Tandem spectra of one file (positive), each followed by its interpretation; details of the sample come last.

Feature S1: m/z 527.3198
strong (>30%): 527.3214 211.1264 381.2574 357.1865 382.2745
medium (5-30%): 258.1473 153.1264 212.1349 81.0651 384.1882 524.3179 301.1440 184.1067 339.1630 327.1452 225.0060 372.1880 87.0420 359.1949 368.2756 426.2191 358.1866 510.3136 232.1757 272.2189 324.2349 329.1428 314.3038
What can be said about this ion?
Best ion formula, uncertain: C26H48NaO9+. Confidence 0.56. Retention 321 s.
Peaks:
  527.3214: C26H48NaO9+ precursor
  381.2574: C20H38NaO5+
  339.1630: C14H27O9+
  327.1452: C14H24NaO7+

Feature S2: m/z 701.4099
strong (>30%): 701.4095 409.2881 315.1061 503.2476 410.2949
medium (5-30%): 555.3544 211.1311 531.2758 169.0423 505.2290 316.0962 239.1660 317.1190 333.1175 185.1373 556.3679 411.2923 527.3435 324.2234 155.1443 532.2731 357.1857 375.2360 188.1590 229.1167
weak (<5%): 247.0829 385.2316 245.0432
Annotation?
Best ion formula, uncertain: C34H62NaO13+. Confidence 0.56. Retention 322 s.
Ranked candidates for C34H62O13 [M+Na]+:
  CCCCCCCCC(CC(=O)O)OC(=O)CC(CCCCCCCC)OC1OC(C)C(O)C(O)C1OC1OC(C)C(O)C(O)C1O: 0.06
  CCCCCCCCCC(CC(=O)O)OC(=O)CC(CCCCCCC)OC1OC(C)C(O)C(O)C1(O)C1OC(C)C(O)C(O)C1O: 0.05
  CCCCCCCCCC(CC(=O)O)OC(=O)CC(CCCCCCC)OC1OC(C)C(O)C(O)C1OC1OC(C)C(O)C(O)C1O: 0.05
  CCCCCCCCCC(CC(=O)OC(CCCCCCC)CC(=O)O)OC1OC(C)C(O)C(O)C1OC1OC(C)C(O)C(O)C1O: 0.04
  something else: 0.80
Peaks:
  701.4095: C34H62NaO13+ precursor
  527.3435: C25H51O11+
  409.2881: C22H42NaO5+
  247.0829: C10H15O7+
  239.1660: C14H23O3+
  155.1443: C10H19O+

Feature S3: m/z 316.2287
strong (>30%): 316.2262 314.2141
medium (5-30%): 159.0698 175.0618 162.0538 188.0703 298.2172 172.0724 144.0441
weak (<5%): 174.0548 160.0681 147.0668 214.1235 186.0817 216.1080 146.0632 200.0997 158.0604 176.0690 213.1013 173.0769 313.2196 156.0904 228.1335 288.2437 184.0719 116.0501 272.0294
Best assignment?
Ion C20H30NO2+, likely [M+H]+ of C20H29NO2; structure open. Retention 325 s.

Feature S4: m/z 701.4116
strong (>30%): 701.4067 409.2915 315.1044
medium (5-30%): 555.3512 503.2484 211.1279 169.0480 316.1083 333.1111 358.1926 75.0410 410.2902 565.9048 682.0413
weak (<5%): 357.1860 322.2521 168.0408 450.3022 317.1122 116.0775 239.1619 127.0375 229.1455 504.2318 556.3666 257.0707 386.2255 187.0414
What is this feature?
[M+Na]+ of C34H62O13; a weak lead is CCCCCCCCCC(CC(=O)O)OC(=O)CC(CCCCCCC)OC1OC(C)C(O)C(O)C1OC1OC(C)C(O)C(O)C1O or something close to it. Class: Fatty Acyls. Confidence 0.52. Retention 326 s.
Ranked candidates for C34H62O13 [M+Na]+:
  CCCCCCCCCC(CC(=O)O)OC(=O)CC(CCCCCCC)OC1OC(C)C(O)C(O)C1OC1OC(C)C(O)C(O)C1O: 0.38
  something else: 0.62
Peaks:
  701.4067: C34H62NaO13+ precursor
  555.3512: C28H52NaO9+
  229.1455: C12H21O4+

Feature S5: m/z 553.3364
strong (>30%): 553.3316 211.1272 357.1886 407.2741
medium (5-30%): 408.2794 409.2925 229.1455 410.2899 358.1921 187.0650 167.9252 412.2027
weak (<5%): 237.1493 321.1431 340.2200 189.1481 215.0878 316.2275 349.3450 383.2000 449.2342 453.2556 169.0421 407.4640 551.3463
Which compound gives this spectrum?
Ion C28H50NaO9+, likely [M+Na]+ of C28H50O9; structure open. Confidence 0.94. Retention 326 s.
Ranked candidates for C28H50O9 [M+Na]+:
  CCCCCCC=CCC(CC(=O)OC(CCCCCCC)CC(=O)O)OC1OC(C)C(O)C(O)C1O: 0.19
  CCCCCCCC=CC(CC(=O)O)OC(=O)CC(CCCCCCC)OC1OC(C)C(O)C(O)C1O (in silico): 0.10
  something else: 0.71
Peaks:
  553.3316: C28H50NaO9+ precursor
  407.2741: C22H40NaO5+
  383.2000: C18H32NaO7+
  237.1493: C14H21O3+
  229.1455: C12H21O4+
  189.1481: C10H21O3+

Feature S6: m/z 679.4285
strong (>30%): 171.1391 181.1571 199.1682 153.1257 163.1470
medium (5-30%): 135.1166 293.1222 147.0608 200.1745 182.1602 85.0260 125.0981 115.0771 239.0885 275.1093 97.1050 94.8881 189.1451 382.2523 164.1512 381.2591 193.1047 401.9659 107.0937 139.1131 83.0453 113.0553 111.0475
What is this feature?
[M+H]+ of C34H62O13; a weak lead is CCCCCCCCCC(CC(=O)OC(CCCCCCC)CC(=O)O)OC1OC(C)C(O)C(O)C1OC1OC(C)C(O)C(O)C1O or something close to it. Class: Fatty Acyls. Confidence 0.51. Retention 326 s.
Ranked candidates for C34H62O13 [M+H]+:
  CCCCCCCCCC(CC(=O)OC(CCCCCCC)CC(=O)O)OC1OC(C)C(O)C(O)C1OC1OC(C)C(O)C(O)C1O: 0.17
  CCCCCCCCCC(CC(=O)O)OC(=O)CC(CCCCCCC)OC1OC(C)C(O)C(O)C1OC1OC(C)C(O)C(O)C1O: 0.14
  something else: 0.69
Peaks:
  381.2591: C22H37O5+
  293.1222: C12H21O8+
  239.0885: C12H15O5+
  199.1682: C12H23O2+
  181.1571: C12H21O+
  171.1391: C10H19O2+
  163.1470: C12H19+
  153.1257: C10H17O+
  139.1131: C9H15O+
  135.1166: C10H15+
  115.0771: C6H11O2+

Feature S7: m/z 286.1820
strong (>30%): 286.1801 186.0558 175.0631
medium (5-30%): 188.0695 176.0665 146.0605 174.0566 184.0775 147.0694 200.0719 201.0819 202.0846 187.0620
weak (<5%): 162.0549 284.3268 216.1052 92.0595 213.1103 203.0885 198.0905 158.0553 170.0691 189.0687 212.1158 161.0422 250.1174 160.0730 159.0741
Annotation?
Probably not a sample metabolite as such: calcium adduct ion, CaC15H29NNa+. Confidence 0.79. Retention 327 s.

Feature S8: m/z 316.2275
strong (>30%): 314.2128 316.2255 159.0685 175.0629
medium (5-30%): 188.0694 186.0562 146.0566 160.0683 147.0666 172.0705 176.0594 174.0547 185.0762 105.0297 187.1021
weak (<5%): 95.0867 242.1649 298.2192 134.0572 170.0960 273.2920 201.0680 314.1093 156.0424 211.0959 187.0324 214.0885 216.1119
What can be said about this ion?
Ion C20H30NO2+, likely [M+H]+ of C20H29NO2; structure open. Retention 328 s.

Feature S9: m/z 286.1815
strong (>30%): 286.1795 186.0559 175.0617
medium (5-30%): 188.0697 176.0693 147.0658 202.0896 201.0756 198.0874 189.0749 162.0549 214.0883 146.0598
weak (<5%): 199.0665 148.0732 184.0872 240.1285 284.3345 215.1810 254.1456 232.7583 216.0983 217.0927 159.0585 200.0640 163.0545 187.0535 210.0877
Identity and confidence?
Probably not a sample metabolite as such: calcium adduct ion, CaC15H29NNa+. Confidence 0.79. Retention 330 s.

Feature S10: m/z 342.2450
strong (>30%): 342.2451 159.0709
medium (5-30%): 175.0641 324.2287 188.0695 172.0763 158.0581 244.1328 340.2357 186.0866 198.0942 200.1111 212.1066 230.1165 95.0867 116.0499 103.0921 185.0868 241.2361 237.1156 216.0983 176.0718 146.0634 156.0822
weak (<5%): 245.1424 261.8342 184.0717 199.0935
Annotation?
Ion C22H32NO2+, likely [M+H]+ of C22H31NO2; structure open. Class: Quinolines and derivatives. Confidence 0.92. Retention 330 s.
Peaks:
  342.2451: C22H32NO2+ precursor
  324.2287: C22H30NO+
  244.1328: C15H18NO2+
  230.1165: C14H16NO2+
  212.1066: C14H14NO+
  188.0695: C11H10NO2+
  176.0718: C10H10NO2+
  172.0763: C11H10NO+
  158.0581: C10H8NO+
  156.0822: C11H10N+
  116.0499: C8H6N+
  95.0867: C7H11+

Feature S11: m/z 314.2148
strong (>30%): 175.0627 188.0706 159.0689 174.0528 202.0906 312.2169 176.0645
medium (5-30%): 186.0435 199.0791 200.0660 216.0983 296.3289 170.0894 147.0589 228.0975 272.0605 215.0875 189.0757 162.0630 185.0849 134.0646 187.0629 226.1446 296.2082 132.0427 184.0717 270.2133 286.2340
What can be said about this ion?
Best ion formula, uncertain: C20H28NO2+. Retention 330 s.

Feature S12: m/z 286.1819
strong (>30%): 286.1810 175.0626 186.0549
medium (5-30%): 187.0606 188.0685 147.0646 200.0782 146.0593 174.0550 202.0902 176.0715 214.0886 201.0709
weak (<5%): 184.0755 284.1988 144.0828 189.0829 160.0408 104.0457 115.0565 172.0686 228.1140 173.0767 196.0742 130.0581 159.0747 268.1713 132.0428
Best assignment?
Probably not a sample metabolite as such: calcium adduct ion, CaC15H29NNa+. Confidence 0.79. Retention 332 s.

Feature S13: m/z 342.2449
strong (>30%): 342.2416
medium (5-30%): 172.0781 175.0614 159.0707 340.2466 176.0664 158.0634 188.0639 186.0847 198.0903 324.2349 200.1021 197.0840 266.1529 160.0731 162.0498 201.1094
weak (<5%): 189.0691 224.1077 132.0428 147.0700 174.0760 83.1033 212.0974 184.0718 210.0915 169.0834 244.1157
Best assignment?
Best ion formula, uncertain: C22H32NO2+. Retention 332 s.

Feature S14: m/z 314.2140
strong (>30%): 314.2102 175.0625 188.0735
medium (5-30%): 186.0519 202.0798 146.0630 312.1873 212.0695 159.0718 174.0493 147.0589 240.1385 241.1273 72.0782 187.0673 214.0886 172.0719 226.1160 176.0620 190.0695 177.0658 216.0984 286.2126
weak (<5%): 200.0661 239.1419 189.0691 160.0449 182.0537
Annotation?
Best ion formula, uncertain: C20H28NO2+. Retention 332 s.

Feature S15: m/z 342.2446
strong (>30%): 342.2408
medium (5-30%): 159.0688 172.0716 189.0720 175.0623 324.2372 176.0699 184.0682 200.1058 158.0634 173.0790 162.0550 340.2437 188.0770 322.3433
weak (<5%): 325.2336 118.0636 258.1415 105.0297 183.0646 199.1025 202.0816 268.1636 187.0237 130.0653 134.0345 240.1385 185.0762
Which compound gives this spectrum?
Best ion formula, uncertain: C22H32NO2+. Retention 334 s.

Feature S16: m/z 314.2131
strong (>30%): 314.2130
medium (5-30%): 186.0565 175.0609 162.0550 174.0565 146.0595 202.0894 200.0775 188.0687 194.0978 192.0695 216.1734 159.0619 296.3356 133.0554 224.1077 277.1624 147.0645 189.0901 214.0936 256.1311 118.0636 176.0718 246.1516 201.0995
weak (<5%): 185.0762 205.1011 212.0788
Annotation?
Best ion formula, uncertain: C20H28NO2+. Confidence 0.63. Retention 334 s.
Ranked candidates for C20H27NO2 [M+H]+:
  1-hydroxy-2-[(Z)-undec-4-enyl]quinolin-4-one, CCCCCCC=CCCCc1cc(=O)c2ccccc2n1O: 0.14
  something else: 0.86
Peaks:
  314.2130: C20H28NO2+ precursor
  256.1311: C16H18NO2+
  246.1516: C15H20NO2+
  216.1734: C15H22N+
  189.0901: C12H13O2+
  188.0687: C11H10NO2+
  186.0565: C11H8NO2+
  176.0718: C10H10NO2+
  174.0565: C10H8NO2+
  162.0550: C9H8NO2+
  146.0595: C9H8NO+
  118.0636: C8H8N+

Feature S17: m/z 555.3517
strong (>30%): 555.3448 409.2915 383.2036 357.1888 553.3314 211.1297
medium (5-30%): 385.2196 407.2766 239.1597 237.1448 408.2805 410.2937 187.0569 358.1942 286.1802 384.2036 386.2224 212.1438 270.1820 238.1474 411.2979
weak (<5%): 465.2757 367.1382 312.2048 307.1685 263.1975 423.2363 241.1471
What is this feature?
Ion C28H52NaO9+, likely [M+Na]+ of C28H52O9; structure open. This scan alone may not settle the call. Confidence 0.82. Retention 338 s.
Ranked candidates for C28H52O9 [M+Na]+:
  CCCCCCCCCC(CC(=O)O)OC(=O)CC(CCCCCCC)OC1OC(C)C(O)C(O)C1O: 0.34
  CCCCCCCCCC(CC(=O)OC(CCCCCCC)CC(=O)O)OC1OC(C)C(O)C(O)C1O: 0.11
  something else: 0.55
Peaks:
  555.3448: C28H52NaO9+ precursor
  423.2363: C21H36NaO7+
  409.2915: C22H42NaO5+
  407.2766: C22H40NaO5+
  383.2036: C18H32NaO7+
  239.1597: C12H24NaO3+
  237.1448: C12H22NaO3+
  211.1297: C10H20NaO3+
  187.0569: C6H12NaO5+

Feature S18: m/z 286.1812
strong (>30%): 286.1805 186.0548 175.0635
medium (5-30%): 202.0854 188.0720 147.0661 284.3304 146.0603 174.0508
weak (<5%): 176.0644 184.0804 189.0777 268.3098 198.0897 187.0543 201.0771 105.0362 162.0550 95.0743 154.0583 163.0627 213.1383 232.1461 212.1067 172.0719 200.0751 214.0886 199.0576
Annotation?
Probably not a sample metabolite as such: calcium adduct ion, CaC15H29NNa+. Confidence 0.79. Retention 338 s.

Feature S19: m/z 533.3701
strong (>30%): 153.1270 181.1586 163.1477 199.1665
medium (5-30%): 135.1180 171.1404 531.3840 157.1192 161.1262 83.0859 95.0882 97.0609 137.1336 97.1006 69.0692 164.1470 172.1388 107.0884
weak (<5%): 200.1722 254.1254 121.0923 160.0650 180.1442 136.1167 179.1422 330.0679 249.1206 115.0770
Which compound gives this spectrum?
[M+H]+ of C28H52O9; a weak lead is CCCCCCCCCC(CC(=O)OC(CCCCCCC)CC(=O)O)OC1OC(C)C(O)C(O)C1O or something close to it. Class: Fatty Acyls. Confidence 0.52. Retention 339 s.
Ranked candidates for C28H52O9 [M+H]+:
  CCCCCCCCCC(CC(=O)OC(CCCCCCC)CC(=O)O)OC1OC(C)C(O)C(O)C1O: 0.26
  CCCCCCCCCC(CC(=O)O)OC(=O)CC(CCCCCCC)OC1OC(C)C(O)C(O)C1O: 0.18
  something else: 0.56
Peaks:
  181.1586: C12H21O+
  163.1477: C12H19+
  153.1270: C10H17O+
  137.1336: C10H17+
  135.1180: C10H15+
  97.1006: C7H13+
  83.0859: C6H11+
  69.0692: C5H9+

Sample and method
Species: Pseudomonas aeruginosa
Acquired on: microTOF LC
Extract: ethyl acetate/methanol
Strain: PA14
Genotype: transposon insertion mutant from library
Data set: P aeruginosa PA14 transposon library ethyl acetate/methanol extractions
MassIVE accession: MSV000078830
